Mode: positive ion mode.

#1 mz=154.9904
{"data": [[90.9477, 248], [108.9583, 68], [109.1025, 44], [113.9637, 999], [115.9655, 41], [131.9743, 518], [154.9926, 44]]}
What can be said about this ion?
Reads as inorganic or metal-containing ion. Confidence 0.80. Retention 274 s.

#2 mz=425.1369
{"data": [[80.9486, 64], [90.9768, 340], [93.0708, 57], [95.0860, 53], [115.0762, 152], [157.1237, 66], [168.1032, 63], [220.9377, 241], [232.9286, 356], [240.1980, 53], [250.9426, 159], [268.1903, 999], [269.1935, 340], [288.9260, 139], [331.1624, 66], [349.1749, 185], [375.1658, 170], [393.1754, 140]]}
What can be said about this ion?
Low-mass fragments fit 115.0762 C6H11O2+, 95.0860 C7H11+, 93.0708 C7H9+. Retention 267 s.

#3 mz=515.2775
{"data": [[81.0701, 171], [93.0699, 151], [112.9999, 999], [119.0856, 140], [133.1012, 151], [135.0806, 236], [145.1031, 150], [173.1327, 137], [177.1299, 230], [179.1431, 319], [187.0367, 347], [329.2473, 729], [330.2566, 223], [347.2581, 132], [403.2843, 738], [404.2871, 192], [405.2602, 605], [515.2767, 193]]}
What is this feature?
Low-mass fragments fit 173.1327 C13H17+, 135.0806 C9H11O+, 133.1012 C10H13+, 119.0856 C9H11+, 93.0699 C7H9+, 81.0701 C6H9+. Retention 277 s.

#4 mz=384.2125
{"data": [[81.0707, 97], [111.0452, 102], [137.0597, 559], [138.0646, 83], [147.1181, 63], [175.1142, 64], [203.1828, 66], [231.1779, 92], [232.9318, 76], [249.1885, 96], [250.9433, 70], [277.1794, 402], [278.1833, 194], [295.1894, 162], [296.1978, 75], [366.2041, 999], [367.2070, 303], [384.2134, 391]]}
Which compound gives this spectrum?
Tentative composition C21H31NNaO4+. This scan alone may not settle the call. Confidence 0.68. Retention 279 s.
Annotated peaks: 81.0707 C6H9+; 137.0597 C8H9O2+; 277.1794 C17H25O3+; 296.1978 C18H27NNaO+ (loss of C3H4O3); 366.2041 C21H29NNaO3+ (loss of H2O); 384.2134 C21H31NNaO4+ precursor

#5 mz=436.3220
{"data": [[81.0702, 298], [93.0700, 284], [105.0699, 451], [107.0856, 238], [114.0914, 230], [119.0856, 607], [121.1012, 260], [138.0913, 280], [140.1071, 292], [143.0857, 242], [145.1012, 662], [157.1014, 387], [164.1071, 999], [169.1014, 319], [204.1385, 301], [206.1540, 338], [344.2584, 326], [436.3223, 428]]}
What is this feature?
Candidate ion formulas, none certain: C29H42NO2+ (score 0.79, explains 100%). If C29H42NO2+: peaks explained: 344.2584 C22H34NO2+, 206.1540 C13H20NO+, 204.1385 C13H18NO+, 169.1014 C13H13+, 164.1071 C10H14NO+, 157.1014 C12H13+, 145.1012 C11H13+, 143.0857 C11H11+, 140.1071 C8H14NO+, 138.0913 C8H12NO+, 121.1012 C9H13+, 119.0856 C9H11+, 114.0914 C6H12NO+, 107.0856 C8H11+, 105.0699 C8H9+, 93.0700 C7H9+, 81.0702 C6H9+. Retention 279 s.

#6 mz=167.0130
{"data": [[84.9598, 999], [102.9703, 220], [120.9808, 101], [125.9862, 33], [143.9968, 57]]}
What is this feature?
Reads as inorganic or metal-containing ion. Confidence 0.80. Retention 280 s.

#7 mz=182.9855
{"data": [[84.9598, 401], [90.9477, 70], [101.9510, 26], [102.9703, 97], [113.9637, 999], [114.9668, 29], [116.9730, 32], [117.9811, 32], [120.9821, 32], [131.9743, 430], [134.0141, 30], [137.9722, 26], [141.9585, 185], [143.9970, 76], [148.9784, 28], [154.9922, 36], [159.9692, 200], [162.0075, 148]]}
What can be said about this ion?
Reads as inorganic or metal-containing ion. Confidence 0.80. Retention 269 s.

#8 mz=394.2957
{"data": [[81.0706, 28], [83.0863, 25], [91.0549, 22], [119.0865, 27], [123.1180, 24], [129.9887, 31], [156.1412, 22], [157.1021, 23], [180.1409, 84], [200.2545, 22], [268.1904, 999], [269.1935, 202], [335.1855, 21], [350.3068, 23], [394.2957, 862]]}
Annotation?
Tentative composition C23H40NO4+. This scan alone may not settle the call. Confidence 0.81. Retention 272 s.
Annotated peaks: 268.1904 C15H26NO3+; 394.2957 C23H40NO4+ precursor

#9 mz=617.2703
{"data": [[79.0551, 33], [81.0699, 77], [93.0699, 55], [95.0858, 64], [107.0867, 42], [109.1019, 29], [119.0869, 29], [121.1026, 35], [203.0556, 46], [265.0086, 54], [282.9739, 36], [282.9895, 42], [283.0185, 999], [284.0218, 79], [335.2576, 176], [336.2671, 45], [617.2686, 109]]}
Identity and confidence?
Tentatively the lipid LPI 18:3 (C27H47O12P, [M+Na]+). Confidence 0.65. Retention 281 s.
Annotated peaks: 81.0699 C6H9+; 93.0699 C7H9+; 95.0858 C7H11+; 203.0556 C8H11O6+; 265.0086 C6H11NaO8P+; 283.0185 C6H13NaO9P+; 617.2686 C27H47NaO12P+ precursor

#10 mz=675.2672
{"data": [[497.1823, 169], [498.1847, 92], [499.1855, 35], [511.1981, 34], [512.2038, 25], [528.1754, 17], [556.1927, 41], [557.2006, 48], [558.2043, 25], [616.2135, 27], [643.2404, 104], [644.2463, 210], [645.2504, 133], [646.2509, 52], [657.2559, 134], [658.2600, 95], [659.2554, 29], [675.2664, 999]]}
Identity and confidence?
Neutral losses: H2O to 657.2559, CH4O to 643.2404. Retention 277 s.

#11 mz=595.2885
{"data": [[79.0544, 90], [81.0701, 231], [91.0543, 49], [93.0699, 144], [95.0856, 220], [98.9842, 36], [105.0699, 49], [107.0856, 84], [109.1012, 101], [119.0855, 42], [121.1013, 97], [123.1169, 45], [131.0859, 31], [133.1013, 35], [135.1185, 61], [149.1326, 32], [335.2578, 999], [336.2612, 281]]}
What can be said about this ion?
Likely the lipid LPI 18:3 (C27H47O12P, [M+H]+). Confidence 0.72. Retention 281 s.
Annotated peaks: 79.0544 C6H7+; 81.0701 C6H9+; 91.0543 C7H7+; 93.0699 C7H9+; 95.0856 C7H11+; 105.0699 C8H9+; 107.0856 C8H11+; 109.1012 C8H13+; 119.0855 C9H11+; 121.1013 C9H13+; 123.1169 C9H15+; 335.2578 C21H35O3+

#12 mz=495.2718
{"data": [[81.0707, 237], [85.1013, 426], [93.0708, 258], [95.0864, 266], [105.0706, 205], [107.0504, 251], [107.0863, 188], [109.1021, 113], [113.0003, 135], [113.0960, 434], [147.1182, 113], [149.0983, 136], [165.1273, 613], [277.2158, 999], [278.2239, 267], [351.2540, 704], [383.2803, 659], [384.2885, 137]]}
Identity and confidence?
Low-mass fragments fit 109.1021 C8H13+, 107.0863 C8H11+, 105.0706 C8H9+, 95.0864 C7H11+, 85.1013 C6H13+, 81.0707 C6H9+. Retention 273 s.

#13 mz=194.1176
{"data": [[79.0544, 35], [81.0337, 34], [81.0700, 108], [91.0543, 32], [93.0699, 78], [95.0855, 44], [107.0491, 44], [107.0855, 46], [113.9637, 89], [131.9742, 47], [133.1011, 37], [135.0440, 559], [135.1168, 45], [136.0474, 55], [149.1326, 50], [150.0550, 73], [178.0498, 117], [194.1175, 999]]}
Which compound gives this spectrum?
Tentative composition C11H16NO2+. Confidence 0.79. Retention 283 s.
Annotated peaks: 79.0544 C6H7+; 81.0337 C5H5O+; 81.0700 C6H9+; 91.0543 C7H7+; 93.0699 C7H9+; 95.0855 C7H11+ (loss of C4H5NO2); 107.0491 C7H7O+ (loss of C4H9NO); 107.0855 C8H11+ (loss of C3H5NO2); 133.1011 C10H13+ (loss of CH3NO2); 135.0440 C8H7O2+ (loss of C3H9N); 135.1168 C10H15+ (loss of CHNO2); 150.0550 C8H8NO2+ (loss of C3H8); 194.1175 C11H16NO2+ precursor

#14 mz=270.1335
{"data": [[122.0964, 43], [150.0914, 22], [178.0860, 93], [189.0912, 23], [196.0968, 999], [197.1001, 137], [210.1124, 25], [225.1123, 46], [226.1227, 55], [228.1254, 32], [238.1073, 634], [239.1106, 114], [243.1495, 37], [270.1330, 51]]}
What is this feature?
Tentative composition C13H20NO5+. Confidence 0.60. Retention 275 s.
Annotated peaks: 122.0964 C8H12N+; 178.0860 C10H12NO2+ (loss of C3H8O3); 196.0968 C10H14NO3+ (loss of C3H6O2); 225.1123 C12H17O4+ (loss of CH3NO); 238.1073 C12H16NO4+ (loss of CH4O); 270.1330 C13H20NO5+ precursor

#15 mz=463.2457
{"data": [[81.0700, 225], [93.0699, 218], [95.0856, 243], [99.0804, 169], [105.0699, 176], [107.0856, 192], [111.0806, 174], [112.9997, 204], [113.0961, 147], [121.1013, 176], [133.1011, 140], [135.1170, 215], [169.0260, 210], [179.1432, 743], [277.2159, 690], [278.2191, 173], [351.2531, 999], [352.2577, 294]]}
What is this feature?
Candidate ion formulas, none certain: C22H40O8P+ (score 0.65, explains 90%). The first would be C22H39O8P as [M+H]+. If C22H40O8P+: main product ions: 351.2531 C21H35O4+, 277.2159 C18H29O2+, 179.1432 C12H19O+, 169.0260 C4H10O5P+, 135.1170 C10H15+, 133.1011 C10H13+, 121.1013 C9H13+, 113.0961 C7H13O+, 112.9997 CH6O4P+, 111.0806 C7H11O+, 107.0856 C8H11+, 105.0699 C8H9+, 99.0804 C6H11O+, 95.0856 C7H11+, 93.0699 C7H9+, 81.0700 C6H9+. Retention 276 s.

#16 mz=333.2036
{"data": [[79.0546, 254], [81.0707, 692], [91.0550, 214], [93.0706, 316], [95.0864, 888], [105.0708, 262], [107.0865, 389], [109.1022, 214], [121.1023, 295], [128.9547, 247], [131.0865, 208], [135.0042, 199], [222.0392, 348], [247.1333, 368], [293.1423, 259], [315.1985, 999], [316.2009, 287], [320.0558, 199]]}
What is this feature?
Low-mass fragments fit 131.0865 C10H11+, 105.0708 C8H9+, 95.0864 C7H11+, 93.0706 C7H9+, 91.0550 C7H7+, 81.0707 C6H9+, 79.0546 C6H7+. Retention 272 s.

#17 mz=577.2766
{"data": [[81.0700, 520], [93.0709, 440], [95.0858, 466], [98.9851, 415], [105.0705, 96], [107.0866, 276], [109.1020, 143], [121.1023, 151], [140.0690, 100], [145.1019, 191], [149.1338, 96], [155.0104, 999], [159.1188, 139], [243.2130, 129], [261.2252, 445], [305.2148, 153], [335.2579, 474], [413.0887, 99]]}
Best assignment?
Tentative composition C27H46O11P+. Confidence 0.78. Retention 282 s.
Annotated peaks: 81.0700 C6H9+; 95.0858 C7H11+; 98.9851 H4O4P+; 105.0705 C8H9+; 109.1020 C8H13+; 145.1019 C11H13+; 155.0104 C3H8O5P+; 335.2579 C21H35O3+

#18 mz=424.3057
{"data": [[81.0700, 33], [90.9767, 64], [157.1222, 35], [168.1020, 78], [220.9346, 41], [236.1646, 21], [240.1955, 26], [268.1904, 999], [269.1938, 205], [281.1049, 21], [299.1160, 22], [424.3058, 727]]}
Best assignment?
Tentative composition C24H42NO5+. Another ion of the same compound would help confirm this. Confidence 0.57. Retention 271 s.
Annotated peaks: 168.1020 C9H14NO2+; 268.1904 C15H26NO3+; 424.3058 C24H42NO5+ precursor

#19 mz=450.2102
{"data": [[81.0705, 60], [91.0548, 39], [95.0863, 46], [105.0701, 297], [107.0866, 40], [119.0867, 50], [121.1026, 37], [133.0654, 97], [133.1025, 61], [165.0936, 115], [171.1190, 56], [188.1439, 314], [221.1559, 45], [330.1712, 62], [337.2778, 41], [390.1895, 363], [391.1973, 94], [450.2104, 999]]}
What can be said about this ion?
Neutral losses: C2H4O2 to 390.1895. Low-mass fragments fit 105.0701 C8H9+, 95.0863 C7H11+, 91.0548 C7H7+, 81.0705 C6H9+. Retention 271 s.

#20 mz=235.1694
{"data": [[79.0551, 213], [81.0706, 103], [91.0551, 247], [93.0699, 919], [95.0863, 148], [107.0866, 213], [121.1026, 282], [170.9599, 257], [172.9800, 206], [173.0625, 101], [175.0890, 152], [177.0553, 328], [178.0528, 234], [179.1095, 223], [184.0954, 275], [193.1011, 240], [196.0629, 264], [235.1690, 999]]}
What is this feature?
Composition C15H23O2+; not identified further. This scan alone may not settle the call. Retention 273 s.

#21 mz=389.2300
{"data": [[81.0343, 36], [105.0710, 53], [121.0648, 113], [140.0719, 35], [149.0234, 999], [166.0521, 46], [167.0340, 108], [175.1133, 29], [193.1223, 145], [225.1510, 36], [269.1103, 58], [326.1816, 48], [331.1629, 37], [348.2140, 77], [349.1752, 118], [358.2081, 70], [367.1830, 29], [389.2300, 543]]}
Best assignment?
Tentative composition C21H34NaO5+. Another ion of the same compound would help confirm this. Confidence 0.65. Retention 279 s.
Annotated peaks: 121.0648 C8H9O+; 149.0234 C8H5O3+; 167.0340 C8H7O4+; 193.1223 C12H17O2+; 389.2300 C21H34NaO5+ precursor

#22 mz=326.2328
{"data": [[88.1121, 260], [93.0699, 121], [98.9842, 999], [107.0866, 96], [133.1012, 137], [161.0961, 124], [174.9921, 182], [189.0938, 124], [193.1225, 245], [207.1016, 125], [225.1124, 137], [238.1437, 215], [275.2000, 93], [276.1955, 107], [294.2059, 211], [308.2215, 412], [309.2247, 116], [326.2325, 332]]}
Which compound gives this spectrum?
Likely formula C18H31NO4 ([M+H]+, ion C18H32NO4+). Confidence 0.81. Retention 278 s.
Annotated peaks: 88.1121 C5H14N+; 93.0699 C7H9+; 133.1012 C10H13+; 161.0961 C11H13O+; 193.1225 C12H17O2+; 225.1124 C12H17O4+; 238.1437 C13H20NO3+ (loss of C5H12O); 276.1955 C17H26NO2+ (loss of CH6O2); 294.2059 C17H28NO3+ (loss of CH4O); 308.2215 C18H30NO3+ (loss of H2O); 326.2325 C18H32NO4+ precursor

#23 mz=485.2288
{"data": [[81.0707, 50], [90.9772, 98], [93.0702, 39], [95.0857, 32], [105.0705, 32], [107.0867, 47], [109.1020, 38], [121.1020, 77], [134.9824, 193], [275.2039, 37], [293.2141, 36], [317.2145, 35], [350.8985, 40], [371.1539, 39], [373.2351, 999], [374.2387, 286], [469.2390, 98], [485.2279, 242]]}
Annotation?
Low-mass fragments fit 121.1020 C9H13+, 81.0707 C6H9+. Retention 275 s.

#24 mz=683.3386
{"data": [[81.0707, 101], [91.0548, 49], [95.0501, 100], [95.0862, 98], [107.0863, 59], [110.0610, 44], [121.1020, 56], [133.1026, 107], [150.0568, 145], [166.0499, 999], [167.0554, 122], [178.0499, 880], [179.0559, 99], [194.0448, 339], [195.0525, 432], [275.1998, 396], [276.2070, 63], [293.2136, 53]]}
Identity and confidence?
Low-mass fragments fit 121.1020 C9H13+, 107.0863 C8H11+, 95.0862 C7H11+, 95.0501 C6H7O+, 81.0707 C6H9+. Retention 283 s.

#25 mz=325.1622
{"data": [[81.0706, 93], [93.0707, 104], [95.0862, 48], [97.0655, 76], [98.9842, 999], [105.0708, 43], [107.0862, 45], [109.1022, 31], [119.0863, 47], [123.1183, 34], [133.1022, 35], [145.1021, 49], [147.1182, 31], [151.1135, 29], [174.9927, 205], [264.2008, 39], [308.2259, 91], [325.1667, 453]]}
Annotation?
Likely formula C15H26O6 ([M+Na]+, ion C15H26NaO6+). Another ion of the same compound would help confirm this. Confidence 0.86. Retention 275 s.
Annotated peaks: 81.0706 C6H9+; 93.0707 C7H9+; 95.0862 C7H11+; 97.0655 C6H9O+; 105.0708 C8H9+; 107.0862 C8H11+; 119.0863 C9H11+; 145.1021 C11H13+

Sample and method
Species: Zea mays with Bacillus subtilis
Acquired on: Q-Exactive
Preparation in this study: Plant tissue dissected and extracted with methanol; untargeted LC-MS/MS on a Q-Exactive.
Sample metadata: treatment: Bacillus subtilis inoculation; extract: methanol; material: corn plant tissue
Data set: Corn-Bacillus Interaction V
Repository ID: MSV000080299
